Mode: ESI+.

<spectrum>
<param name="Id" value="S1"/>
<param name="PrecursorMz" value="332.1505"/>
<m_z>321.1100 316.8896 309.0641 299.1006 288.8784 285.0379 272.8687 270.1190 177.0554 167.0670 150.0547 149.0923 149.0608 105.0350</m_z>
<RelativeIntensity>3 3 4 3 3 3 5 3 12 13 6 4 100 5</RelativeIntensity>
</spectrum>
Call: Best ion formula, uncertain: C18H22NO5+. A better scan would help confirm this. Retention time: 205 s.

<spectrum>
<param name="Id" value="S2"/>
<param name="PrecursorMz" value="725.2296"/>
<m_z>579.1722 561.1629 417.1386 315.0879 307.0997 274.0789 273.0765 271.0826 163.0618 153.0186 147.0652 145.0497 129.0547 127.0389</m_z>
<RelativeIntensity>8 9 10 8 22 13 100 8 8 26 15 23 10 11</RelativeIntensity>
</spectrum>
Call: Composition C33H41O18+; not identified further. A better scan would help confirm this. Retention time: 187 s.

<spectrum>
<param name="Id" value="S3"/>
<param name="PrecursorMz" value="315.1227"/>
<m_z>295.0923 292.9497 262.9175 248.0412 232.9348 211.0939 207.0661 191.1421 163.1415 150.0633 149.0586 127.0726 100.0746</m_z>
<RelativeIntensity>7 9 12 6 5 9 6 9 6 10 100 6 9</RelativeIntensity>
<annotation>"" "" "" "" "" "" "" "" "" "" "C9H9O2+" "" ""</annotation>
</spectrum>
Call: Best ion formula, uncertain: C18H19O5+. (p = 0.79). Retention time: 196 s.
Possible structures for C18H18O5 [M+H]+ (probability): Diethylene glycol dibenzoate, O=C(OCCOCCOC(=O)c1ccccc1)c1ccccc1 13%; other 87%

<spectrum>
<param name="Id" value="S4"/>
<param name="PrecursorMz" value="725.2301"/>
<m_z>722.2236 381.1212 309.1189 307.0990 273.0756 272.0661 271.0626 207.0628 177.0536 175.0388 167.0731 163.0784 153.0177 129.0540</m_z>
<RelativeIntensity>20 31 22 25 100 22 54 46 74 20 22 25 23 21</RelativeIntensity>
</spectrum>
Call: Composition C33H41O18+; not identified further. A better scan would help confirm this. Retention time: 190 s.

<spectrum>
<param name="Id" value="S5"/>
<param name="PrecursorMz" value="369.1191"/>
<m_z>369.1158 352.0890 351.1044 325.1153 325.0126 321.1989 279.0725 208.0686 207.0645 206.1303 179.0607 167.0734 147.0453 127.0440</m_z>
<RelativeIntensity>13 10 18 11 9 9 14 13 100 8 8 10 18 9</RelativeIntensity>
<annotation>"C17H21O9+ precursor" "" "" "" "" "" "" "" "C11H11O4+" "" "" "" "" ""</annotation>
</spectrum>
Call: Likely formula C17H20O9 ([M+H]+, ion C17H21O9+). A better scan would help confirm this. (p = 0.76). Retention time: 201 s.

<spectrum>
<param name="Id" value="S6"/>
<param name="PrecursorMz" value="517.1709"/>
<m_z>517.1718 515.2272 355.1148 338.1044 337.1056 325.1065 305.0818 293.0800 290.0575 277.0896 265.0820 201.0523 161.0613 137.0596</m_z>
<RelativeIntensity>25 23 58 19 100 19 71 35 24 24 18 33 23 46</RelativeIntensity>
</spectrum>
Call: Composition C26H29O11+; not identified further. A better scan would help confirm this. Retention time: 210 s.

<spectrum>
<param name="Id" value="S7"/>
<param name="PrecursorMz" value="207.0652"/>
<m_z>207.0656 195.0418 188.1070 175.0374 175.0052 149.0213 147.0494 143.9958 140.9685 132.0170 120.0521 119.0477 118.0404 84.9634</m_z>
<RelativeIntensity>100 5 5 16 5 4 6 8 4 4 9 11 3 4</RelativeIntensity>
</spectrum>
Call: Likely formula C11H10O4 ([M+H]+, ion C11H11O4+). Retention time: 201 s.

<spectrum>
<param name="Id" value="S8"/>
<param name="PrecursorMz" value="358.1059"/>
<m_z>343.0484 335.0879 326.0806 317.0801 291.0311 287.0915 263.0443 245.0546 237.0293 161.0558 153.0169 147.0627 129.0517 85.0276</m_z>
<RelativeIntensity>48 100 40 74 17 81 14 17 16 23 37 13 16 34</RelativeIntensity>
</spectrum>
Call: Small ions: 85.0276 C4H5O2+. Retention time: 215 s.

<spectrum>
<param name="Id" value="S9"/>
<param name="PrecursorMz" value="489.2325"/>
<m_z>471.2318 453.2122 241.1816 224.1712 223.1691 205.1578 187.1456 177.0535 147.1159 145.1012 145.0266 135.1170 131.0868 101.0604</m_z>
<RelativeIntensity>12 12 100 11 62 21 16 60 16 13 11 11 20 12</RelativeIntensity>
<annotation>"" "C23H33O9+ (loss of 2 H2O)" "" "" "C14H23O2+" "C14H21O+" "" "C10H9O3+" "C11H15+" "C11H13+" "" "C10H15+" "" "C5H9O2+"</annotation>
</spectrum>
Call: Best ion formula, uncertain: C23H37O11+. (p = 0.83). Retention time: 196 s.

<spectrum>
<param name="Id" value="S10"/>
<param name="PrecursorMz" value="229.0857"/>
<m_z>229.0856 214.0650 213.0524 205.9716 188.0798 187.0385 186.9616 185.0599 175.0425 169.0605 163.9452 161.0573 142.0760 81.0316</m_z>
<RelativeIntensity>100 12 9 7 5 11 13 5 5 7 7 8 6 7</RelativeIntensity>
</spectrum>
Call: Likely formula C14H12O3 ([M+H]+, ion C14H13O3+). Retention time: 191 s.

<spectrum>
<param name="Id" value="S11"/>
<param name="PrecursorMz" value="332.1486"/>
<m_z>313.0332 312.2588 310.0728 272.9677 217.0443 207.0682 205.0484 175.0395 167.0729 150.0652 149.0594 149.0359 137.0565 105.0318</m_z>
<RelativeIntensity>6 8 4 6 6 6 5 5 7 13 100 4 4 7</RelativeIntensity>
<annotation>"" "" "" "" "" "" "C11H9O4+" "C10H7O3+" "" "" "C9H9O2+" "" "" ""</annotation>
</spectrum>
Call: Best ion formula, uncertain: C18H22NO5+. A better scan would help confirm this. (p = 0.70). Retention time: 217 s.

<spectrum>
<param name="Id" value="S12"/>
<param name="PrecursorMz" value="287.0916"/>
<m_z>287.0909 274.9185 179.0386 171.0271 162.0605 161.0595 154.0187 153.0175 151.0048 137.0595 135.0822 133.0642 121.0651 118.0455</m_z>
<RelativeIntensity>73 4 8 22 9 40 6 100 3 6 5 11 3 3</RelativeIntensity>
<annotation>"C16H15O5+ precursor" "" "" "" "" "C10H9O2+" "" "C7H5O4+" "" "C8H9O2+" "" "C9H9O+" "" ""</annotation>
</spectrum>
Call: [M+H]+ of C16H14O5; a weak lead is isosakuranetin, COc1ccc(C2CC(=O)c3c(O)cc(O)cc3O2)cc1 or something close to it. A better scan would help confirm this. (p = 0.51). Retention time: 214 s.
Possible structures for C16H14O5 [M+H]+ (probability): isosakuranetin, COc1ccc(C2CC(=O)c3c(O)cc(O)cc3O2)cc1 31%; other 69%

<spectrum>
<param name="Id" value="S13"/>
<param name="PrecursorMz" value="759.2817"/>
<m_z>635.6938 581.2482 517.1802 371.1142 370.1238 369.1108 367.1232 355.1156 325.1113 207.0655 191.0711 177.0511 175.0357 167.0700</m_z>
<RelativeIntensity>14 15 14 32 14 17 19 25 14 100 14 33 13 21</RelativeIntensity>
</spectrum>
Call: Composition C38H47O16+; not identified further. A better scan would help confirm this. Retention time: 229 s.

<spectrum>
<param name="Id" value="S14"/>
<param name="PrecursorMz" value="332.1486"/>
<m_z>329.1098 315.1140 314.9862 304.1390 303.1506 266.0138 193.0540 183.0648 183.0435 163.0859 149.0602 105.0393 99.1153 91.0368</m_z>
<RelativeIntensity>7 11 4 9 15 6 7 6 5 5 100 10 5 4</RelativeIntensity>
<annotation>"" "" "" "" "" "" "" "C9H11O4+" "C12H7O2+" "" "C9H9O2+" "" "" ""</annotation>
</spectrum>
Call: Likely Diethylene glycol dibenzoate, O=C(OCCOCCOC(=O)c1ccccc1)c1ccccc1 (C18H18O5, [M+NH4]+). A better scan would help confirm this. (p = 0.73). Retention time: 226 s.
Possible structures for C18H18O5 [M+NH4]+ (probability): Diethylene glycol dibenzoate, O=C(OCCOCCOC(=O)c1ccccc1)c1ccccc1 73%; other 27%

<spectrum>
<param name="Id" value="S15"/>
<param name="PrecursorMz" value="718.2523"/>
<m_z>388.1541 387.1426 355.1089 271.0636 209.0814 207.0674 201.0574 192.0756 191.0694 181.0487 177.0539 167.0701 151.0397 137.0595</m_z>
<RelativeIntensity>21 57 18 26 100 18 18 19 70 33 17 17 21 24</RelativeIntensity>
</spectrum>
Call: Small ions: 167.0701 C9H11O3+, 137.0595 C8H9O2+. Retention time: 192 s.

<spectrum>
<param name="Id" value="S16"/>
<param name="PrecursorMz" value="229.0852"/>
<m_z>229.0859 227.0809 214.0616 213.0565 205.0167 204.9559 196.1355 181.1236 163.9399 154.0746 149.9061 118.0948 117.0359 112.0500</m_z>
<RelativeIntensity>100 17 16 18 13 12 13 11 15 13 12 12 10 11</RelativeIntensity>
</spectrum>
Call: Best ion formula, uncertain: C14H13O3+. A better scan would help confirm this. Much of the strong signal is not assigned to this ion. Retention time: 194 s.

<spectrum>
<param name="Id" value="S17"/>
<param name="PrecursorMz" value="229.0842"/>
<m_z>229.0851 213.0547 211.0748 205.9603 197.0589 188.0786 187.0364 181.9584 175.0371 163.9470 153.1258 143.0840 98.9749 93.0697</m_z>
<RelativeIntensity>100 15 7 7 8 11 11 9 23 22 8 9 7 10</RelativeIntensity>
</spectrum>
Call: Losses from the precursor: C3H6 to 187.0364, C3H2O3 to 143.0840. Small ions: 93.0697 C7H9+. Retention time: 195 s.

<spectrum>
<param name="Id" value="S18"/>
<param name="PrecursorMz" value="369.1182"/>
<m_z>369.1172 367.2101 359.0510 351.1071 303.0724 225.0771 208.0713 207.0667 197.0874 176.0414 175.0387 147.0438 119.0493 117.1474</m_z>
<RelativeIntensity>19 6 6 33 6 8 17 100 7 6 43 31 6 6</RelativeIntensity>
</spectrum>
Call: Composition C17H21O9+; not identified further. A better scan would help confirm this. Retention time: 202 s.

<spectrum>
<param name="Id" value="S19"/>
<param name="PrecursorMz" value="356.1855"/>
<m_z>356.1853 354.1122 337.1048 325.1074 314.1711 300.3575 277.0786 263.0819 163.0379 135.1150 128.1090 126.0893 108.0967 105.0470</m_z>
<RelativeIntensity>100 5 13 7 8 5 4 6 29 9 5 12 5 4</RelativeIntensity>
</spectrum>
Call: Composition C21H26NO4+; not identified further. Retention time: 230 s.

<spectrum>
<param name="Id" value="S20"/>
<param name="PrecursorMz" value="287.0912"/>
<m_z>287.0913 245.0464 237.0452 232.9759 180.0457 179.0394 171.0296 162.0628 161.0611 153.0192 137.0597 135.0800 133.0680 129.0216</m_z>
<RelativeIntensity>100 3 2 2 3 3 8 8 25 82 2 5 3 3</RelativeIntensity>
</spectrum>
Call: Composition C16H15O5+; not identified further. A better scan would help confirm this. Retention time: 216 s.

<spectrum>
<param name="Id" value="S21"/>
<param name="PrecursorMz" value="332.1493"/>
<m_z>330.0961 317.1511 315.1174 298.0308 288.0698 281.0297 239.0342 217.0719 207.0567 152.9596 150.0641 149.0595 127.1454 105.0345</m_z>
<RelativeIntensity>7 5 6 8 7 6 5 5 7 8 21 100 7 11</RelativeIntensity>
<annotation>"" "" "" "" "" "" "" "" "" "" "" "C9H9O2+" "" ""</annotation>
</spectrum>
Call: Best ion formula, uncertain: C18H22NO5+. A better scan would help confirm this. (p = 0.79). Retention time: 231 s.

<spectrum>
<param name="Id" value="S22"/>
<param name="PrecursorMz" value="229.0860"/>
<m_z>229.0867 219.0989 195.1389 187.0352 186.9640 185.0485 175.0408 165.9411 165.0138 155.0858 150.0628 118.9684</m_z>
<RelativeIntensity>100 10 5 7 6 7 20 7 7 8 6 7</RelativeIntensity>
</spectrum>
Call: Composition C14H13O3+; not identified further. A better scan would help confirm this. Retention time: 227 s.

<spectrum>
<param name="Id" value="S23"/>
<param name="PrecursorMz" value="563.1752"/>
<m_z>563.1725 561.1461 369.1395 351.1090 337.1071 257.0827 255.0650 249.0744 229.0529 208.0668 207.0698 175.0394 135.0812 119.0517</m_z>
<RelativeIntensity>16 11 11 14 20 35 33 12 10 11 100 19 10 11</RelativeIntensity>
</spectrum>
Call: Best ion formula, uncertain: C25H32NaO13+. A better scan would help confirm this. Retention time: 204 s.

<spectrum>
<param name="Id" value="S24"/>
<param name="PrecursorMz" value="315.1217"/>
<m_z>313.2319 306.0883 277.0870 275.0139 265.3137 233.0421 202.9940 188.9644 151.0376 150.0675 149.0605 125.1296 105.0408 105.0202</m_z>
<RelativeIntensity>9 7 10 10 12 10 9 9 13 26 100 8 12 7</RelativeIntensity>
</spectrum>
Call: Best ion formula, uncertain: C18H19O5+. A better scan would help confirm this. Retention time: 204 s.

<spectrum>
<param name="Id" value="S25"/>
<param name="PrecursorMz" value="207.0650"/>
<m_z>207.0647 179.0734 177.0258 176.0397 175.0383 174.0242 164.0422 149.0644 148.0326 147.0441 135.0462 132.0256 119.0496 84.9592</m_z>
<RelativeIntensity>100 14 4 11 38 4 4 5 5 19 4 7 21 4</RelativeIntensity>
<annotation>"C11H11O4+ precursor" "" "" "" "C10H7O3+ (loss of CH4O)" "" "" "" "" "C9H7O2+ (loss of C2H4O2)" "" "" "C8H7O+ (loss of C3H4O3)" ""</annotation>
</spectrum>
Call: Tentatively Sinapic acid, COc1cc(C=CC(=O)O)cc(OC)c1O (C11H12O5, [M+H-H2O]+). A better scan would help confirm this. (p = 0.55). Retention time: 201 s.
Possible structures for C11H12O5 [M+H-H2O]+ (probability): Sinapic acid, COc1cc(C=CC(=O)O)cc(OC)c1O 55%; other 45%

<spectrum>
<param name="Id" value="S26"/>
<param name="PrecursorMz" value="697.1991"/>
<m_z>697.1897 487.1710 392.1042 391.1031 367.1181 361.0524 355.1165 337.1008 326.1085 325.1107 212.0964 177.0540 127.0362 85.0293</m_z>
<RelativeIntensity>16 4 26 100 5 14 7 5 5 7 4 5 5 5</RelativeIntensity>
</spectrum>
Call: Best ion formula, uncertain: C31H37O18+. A better scan would help confirm this. Retention time: 228 s.

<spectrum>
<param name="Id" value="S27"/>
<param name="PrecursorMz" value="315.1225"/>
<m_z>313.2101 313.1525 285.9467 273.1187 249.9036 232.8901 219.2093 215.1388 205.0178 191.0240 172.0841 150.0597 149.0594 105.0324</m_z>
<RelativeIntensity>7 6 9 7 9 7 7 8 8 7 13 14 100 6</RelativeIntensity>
<annotation>"" "" "" "" "" "" "" "" "" "" "" "" "C9H9O2+" "C7H5O+"</annotation>
</spectrum>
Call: Tentatively Diethylene glycol dibenzoate, O=C(OCCOCCOC(=O)c1ccccc1)c1ccccc1 (C18H18O5, [M+H]+). (p = 0.52). Retention time: 240 s.
Possible structures for C18H18O5 [M+H]+ (probability): Diethylene glycol dibenzoate, O=C(OCCOCCOC(=O)c1ccccc1)c1ccccc1 52%; other 48%

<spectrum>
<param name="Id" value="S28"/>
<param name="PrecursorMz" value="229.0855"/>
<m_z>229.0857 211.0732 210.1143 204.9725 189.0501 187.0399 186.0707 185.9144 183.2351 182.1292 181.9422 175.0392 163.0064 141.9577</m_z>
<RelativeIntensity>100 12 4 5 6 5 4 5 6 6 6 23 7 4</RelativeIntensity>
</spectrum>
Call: Best ion formula, uncertain: C14H13O3+. Retention time: 226 s.

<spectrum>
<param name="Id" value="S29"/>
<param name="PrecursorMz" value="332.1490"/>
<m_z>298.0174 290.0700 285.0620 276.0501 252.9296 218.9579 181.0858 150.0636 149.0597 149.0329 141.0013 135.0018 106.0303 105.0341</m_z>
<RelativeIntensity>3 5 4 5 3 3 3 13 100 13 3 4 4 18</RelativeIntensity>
<annotation>"" "" "" "" "" "" "" "" "C9H9O2+" "" "" "" "" "C7H5O+ benzoyl"</annotation>
</spectrum>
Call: Likely Diethylene glycol dibenzoate, O=C(OCCOCCOC(=O)c1ccccc1)c1ccccc1 (C18H18O5, [M+NH4]+). A better scan would help confirm this. (p = 0.73). Retention time: 238 s.
Possible structures for C18H18O5 [M+NH4]+ (probability): Diethylene glycol dibenzoate, O=C(OCCOCCOC(=O)c1ccccc1)c1ccccc1 73%; other 27%

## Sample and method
Organism: Citrus sinensis
Instrument: maXis 4G
Preparation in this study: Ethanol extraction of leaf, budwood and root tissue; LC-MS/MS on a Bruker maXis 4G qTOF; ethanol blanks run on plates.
Material: Budwood
Genotype: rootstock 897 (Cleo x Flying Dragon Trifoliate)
Extract: ethanol
Strain: Ruby Red scion
Setting: orchard grove
Disease rating: 1
Project: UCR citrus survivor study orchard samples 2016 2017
